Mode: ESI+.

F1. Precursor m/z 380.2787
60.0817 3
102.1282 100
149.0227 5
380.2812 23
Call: Formula candidates: C22H38NO4+, score 0.73. If right, neutral C22H37NO4, [M+H]+. Under C22H38NO4+: fragment formulas: 149.0227 C8H5O3+, 102.1282 C6H16N+. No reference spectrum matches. It comes off at 4.9 min.

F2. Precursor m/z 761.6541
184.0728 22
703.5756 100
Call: Probably SM 38:0;O2, C43H89N2O6P, as [M+H]+. It comes off at 5.8 min.
Peak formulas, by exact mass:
- 184.0728: C5H15NO4P+
- 703.5756: C39H80N2O6P+ loss of C4H10

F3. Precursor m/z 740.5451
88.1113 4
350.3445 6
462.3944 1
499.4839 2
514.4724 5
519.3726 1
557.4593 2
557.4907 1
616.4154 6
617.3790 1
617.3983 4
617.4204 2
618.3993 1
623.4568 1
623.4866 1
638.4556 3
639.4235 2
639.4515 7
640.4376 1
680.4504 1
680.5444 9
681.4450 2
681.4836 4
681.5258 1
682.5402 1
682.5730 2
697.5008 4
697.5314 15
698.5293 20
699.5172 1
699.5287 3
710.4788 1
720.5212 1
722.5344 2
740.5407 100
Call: Mass differences fit H2O to 722.5344. Small ions: 88.1113 C5H14N+. Formula: undetermined. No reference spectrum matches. It comes off at 5.1 min.

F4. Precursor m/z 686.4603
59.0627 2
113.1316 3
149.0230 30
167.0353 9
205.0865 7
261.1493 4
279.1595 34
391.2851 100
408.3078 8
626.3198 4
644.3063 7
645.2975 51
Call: Ion formula probably C40H64NO8+. Another ion of the same compound would help confirm this. It comes off at 4.9 min.
Peak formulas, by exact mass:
- 149.0230: C8H5O3+
- 205.0865: C12H13O3+
- 261.1493: C16H21O3+
- 279.1595: C16H23O4+
- 391.2851: C24H39O4+

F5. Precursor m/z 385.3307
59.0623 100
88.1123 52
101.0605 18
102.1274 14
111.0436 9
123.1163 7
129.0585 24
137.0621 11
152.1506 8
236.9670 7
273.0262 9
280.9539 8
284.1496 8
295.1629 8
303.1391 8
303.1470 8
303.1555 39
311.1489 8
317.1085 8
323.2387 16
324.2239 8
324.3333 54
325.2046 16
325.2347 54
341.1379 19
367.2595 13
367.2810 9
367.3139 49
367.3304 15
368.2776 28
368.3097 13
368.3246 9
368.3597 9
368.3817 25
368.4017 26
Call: Small ions: 123.1163 C9H15+, 102.1274 C6H16N+, 101.0605 C5H9O2+, 88.1123 C5H14N+. Formula: undetermined. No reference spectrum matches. It comes off at 3.3 min.

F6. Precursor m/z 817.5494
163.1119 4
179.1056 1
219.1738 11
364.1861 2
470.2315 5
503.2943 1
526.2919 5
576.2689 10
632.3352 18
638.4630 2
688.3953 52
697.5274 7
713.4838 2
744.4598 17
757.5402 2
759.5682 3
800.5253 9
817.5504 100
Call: Mass differences fit NH3 to 800.5253. Small ions: 163.1119 C11H15O+. Formula: undetermined. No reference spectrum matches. It comes off at 5.1 min.

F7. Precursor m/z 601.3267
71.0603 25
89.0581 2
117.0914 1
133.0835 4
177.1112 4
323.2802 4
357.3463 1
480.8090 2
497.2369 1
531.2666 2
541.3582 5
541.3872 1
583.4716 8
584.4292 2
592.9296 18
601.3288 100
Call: Small ions: 117.0914 C6H13O2+, 71.0603 C3H7N2+. Formula: undetermined. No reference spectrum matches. It comes off at 2.7 min.

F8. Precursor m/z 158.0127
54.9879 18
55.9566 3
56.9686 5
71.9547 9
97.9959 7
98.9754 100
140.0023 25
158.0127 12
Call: Likely inorganic or metal-containing ion. It comes off at 4.1 min.

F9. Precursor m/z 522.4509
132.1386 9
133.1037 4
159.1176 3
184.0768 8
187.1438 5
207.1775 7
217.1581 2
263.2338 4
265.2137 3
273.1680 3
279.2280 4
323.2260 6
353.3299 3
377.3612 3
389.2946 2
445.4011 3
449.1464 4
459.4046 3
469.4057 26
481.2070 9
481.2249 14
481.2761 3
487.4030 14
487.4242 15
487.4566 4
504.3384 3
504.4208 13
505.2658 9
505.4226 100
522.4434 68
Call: Mass differences fit NH3 to 505.4226. Formula candidates: C32H60NO4+, score 0.66. Under C32H60NO4+: fragments: 505.4226 C32H57O4+, 469.4057 C32H53O2+. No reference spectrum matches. It comes off at 3.3 min.

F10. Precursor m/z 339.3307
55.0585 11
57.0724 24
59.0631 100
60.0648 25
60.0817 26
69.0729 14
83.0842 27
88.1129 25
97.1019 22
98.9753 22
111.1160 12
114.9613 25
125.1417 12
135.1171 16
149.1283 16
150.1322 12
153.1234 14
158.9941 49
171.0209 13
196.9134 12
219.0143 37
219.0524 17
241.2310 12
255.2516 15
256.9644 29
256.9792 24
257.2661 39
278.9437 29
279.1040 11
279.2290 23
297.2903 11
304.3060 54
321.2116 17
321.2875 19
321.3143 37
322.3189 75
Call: Small ions: 135.1171 C10H15+, 111.1160 C8H15+, 97.1019 C7H13+, 88.1129 C5H14N+, 60.0817 C3H10N+. Formula: undetermined. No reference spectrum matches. It comes off at 4.2 min.

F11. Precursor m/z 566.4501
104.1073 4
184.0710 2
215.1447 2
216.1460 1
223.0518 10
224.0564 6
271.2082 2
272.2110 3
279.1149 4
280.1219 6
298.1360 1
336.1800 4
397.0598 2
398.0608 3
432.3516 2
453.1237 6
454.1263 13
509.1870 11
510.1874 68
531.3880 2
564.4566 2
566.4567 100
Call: Ion formula probably C30H65NO6P+. It comes off at 4.7 min.

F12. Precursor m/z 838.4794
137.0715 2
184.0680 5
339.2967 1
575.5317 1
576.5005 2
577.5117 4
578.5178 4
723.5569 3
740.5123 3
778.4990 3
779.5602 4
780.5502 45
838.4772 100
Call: Ion formula probably C48H69KN3O7+. Another ion of the same compound would help confirm this. It comes off at 5.3 min.

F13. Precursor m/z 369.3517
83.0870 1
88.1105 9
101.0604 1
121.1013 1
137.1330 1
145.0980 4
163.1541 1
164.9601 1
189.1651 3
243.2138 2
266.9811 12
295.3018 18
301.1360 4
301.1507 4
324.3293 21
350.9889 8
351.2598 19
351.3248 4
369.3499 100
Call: Mass differences fit CH3NO to 324.3293. Small ions: 163.1541 C6H19N4O+, 137.1330 C10H17+, 121.1013 C9H13+, 101.0604 C5H9O2+. Formula: undetermined. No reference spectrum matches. It comes off at 4.2 min.

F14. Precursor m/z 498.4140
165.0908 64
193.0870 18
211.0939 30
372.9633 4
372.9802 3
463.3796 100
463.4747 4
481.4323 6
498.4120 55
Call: Formula candidates: C29H56NO5+, score 0.51. Under C29H56NO5+: peaks explained: 463.3796 C29H51O4+, 165.0908 C10H13O2+. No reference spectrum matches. It comes off at 5.5 min.

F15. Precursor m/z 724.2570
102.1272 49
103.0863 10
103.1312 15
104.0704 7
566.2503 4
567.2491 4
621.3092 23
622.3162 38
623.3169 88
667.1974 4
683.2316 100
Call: Small ions: 104.0704 C4H10NO2+, 103.0863 C4H11N2O+, 102.1272 C6H16N+. Formula: undetermined. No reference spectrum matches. It comes off at 4.8 min.

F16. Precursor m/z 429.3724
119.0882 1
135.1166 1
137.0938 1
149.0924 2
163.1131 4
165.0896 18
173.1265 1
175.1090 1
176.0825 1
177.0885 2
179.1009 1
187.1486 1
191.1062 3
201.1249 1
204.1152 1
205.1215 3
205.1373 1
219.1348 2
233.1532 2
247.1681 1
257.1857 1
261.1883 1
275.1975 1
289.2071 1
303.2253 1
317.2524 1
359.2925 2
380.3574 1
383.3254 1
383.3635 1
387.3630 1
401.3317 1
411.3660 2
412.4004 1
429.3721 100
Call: Ion formula C29H49O2+; adduct and structure open. This scan alone may not settle the call. It comes off at 5.4 min.

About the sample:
Sample origin: Homo sapiens
Neuropathy: absent
Clinical group: diabetic
Material: plasma
Method: reversed-phase LC-MS positive mode QTOF
Study: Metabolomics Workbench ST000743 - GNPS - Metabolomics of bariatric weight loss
